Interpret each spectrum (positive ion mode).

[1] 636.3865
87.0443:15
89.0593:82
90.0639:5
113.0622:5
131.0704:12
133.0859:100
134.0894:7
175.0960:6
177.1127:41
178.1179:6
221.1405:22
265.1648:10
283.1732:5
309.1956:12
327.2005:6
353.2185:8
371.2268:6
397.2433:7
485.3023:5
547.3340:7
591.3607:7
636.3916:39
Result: Fragments with one fitting formula: 89.0593 C4H9O2+, 87.0443 C4H7O2+. Often a marker: 89.0593 (polyethylene glycol unit); isomers are possible. Elutes at 182 s.

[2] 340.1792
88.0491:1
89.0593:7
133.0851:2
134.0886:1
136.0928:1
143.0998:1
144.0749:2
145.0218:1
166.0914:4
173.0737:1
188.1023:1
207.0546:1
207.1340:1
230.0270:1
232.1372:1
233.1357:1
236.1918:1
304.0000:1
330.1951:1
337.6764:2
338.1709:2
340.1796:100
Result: Fragments with one fitting formula: 89.0593 C4H9O2+. Often a marker: 89.0593 (polyethylene glycol unit); isomers are possible. Elutes at 183 s.

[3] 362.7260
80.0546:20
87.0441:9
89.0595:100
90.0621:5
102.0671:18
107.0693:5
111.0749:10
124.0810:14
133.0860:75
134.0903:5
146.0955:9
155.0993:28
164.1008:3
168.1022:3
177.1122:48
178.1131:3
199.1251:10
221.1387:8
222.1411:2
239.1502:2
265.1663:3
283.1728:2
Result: Fragments with one fitting formula: 89.0595 C4H9O2+, 87.0441 C4H7O2+. Often a marker: 89.0595 (polyethylene glycol unit); isomers are possible. Elutes at 190 s.

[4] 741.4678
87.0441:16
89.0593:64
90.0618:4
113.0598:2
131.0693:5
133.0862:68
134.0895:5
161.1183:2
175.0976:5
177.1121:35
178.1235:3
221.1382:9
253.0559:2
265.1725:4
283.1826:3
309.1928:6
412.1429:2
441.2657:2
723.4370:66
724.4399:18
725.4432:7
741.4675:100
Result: Fragments with one fitting formula: 133.0862 C6H13O3+, 89.0593 C4H9O2+, 87.0441 C4H7O2+. Often a marker: 133.0862 (polyethylene glycol unit), 89.0593 (polyethylene glycol unit); isomers are possible. Elutes at 190 s.

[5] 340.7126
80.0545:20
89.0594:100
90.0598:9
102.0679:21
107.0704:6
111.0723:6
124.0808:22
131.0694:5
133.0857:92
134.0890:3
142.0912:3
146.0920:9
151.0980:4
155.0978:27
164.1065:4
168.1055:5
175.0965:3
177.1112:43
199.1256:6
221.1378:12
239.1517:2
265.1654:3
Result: Fragments with one fitting formula: 107.0704 C4H11O3+, 89.0594 C4H9O2+. Often a marker: 89.0594 (polyethylene glycol unit); isomers are possible. Elutes at 187 s.

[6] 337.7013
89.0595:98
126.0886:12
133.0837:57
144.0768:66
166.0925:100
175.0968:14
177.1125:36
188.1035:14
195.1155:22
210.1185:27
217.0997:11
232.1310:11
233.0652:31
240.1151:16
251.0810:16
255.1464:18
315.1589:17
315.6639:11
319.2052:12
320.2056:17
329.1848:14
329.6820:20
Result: Fragments with one fitting formula: 89.0595 C4H9O2+. Often a marker: 89.0595 (polyethylene glycol unit); isomers are possible. Elutes at 184 s.

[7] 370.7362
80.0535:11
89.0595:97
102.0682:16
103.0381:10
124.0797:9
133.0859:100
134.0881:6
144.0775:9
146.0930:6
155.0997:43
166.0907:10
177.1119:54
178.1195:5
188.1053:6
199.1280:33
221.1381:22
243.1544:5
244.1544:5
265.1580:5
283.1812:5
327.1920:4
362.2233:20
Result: Fragments with one fitting formula: 103.0381 C4H7O3+, 89.0595 C4H9O2+. Often a marker: 89.0595 (polyethylene glycol unit); isomers are possible. Elutes at 191 s.

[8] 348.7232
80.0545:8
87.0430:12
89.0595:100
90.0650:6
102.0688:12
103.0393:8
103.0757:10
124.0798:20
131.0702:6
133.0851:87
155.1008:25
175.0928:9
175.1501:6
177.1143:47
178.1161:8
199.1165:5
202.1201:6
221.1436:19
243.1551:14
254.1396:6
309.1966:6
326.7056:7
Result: Fragments with one fitting formula: 103.0757 C5H11O2+, 103.0393 C4H7O3+, 89.0595 C4H9O2+. Often a marker: 89.0595 (polyethylene glycol unit); isomers are possible. Elutes at 188 s.

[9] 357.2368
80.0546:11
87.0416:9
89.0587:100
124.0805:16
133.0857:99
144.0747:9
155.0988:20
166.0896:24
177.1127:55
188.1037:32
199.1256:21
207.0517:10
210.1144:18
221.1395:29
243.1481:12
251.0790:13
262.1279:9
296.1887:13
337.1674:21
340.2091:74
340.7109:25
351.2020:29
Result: Mass differences fit NH3 to 340.2091. Fragments with one fitting formula: 89.0587 C4H9O2+. Often a marker: 89.0587 (polyethylene glycol unit); isomers are possible. Elutes at 187 s.

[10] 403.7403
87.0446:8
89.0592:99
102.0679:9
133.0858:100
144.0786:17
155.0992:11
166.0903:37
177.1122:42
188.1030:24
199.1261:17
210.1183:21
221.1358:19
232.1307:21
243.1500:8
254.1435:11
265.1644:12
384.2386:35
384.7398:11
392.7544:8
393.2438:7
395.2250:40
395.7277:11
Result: Fragments with one fitting formula: 89.0592 C4H9O2+, 87.0446 C4H7O2+. Often a marker: 89.0592 (polyethylene glycol unit); isomers are possible. Elutes at 193 s.

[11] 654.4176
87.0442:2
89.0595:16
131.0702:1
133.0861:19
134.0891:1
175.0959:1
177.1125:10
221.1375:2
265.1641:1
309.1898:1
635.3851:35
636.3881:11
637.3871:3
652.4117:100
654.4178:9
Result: Fragments with one fitting formula: 133.0861 C6H13O3+, 89.0595 C4H9O2+. Often a marker: 133.0861 (polyethylene glycol unit), 89.0595 (polyethylene glycol unit); isomers are possible. Elutes at 184 s.

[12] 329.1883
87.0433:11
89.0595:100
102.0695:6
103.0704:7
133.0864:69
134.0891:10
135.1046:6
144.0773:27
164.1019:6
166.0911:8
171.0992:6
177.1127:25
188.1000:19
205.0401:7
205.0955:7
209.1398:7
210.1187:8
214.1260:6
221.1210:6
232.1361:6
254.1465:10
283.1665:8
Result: Fragments with one fitting formula: 133.0864 C6H13O3+, 89.0595 C4H9O2+, 87.0433 C4H7O2+. Often a marker: 133.0864 (polyethylene glycol unit), 89.0595 (polyethylene glycol unit); isomers are possible. Elutes at 182 s.

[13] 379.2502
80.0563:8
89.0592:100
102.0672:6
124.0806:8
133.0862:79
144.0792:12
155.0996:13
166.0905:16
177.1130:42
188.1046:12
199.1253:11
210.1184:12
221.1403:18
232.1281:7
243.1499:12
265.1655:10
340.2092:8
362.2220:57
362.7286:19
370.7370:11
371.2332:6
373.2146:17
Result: Best ion formula, uncertain: C22H35O5+. A better scan would help confirm this. Confidence 0.70. Elutes at 190 s.

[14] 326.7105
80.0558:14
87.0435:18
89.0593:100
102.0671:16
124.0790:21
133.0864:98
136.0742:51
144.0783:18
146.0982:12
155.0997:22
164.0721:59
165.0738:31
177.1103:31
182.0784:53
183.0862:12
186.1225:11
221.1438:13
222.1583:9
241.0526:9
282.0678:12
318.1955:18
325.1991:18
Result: Fragments with one fitting formula: 89.0593 C4H9O2+, 87.0435 C4H7O2+. Often a marker: 89.0593 (polyethylene glycol unit); isomers are possible. Elutes at 184 s.

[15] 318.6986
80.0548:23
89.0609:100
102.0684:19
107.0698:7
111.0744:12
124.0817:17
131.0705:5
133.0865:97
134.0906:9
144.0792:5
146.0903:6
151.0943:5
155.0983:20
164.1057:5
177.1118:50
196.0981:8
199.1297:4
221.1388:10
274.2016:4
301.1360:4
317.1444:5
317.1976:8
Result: Fragments with one fitting formula: 107.0698 C4H11O3+. Elutes at 184 s.

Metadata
Organism or sample type: Homo sapiens
Acquired on: maXis impact HD
Study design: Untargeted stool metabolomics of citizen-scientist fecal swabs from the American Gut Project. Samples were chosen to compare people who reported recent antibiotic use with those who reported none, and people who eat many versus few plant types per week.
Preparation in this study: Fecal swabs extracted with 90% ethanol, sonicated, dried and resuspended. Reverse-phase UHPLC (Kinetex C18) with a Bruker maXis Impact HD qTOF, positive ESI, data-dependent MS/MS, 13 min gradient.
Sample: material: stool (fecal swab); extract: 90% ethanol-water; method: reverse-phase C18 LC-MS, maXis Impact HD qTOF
Dataset: American Gut Phase 1 - Metabolomics
Keywords: human, stool, fecal, metabolome
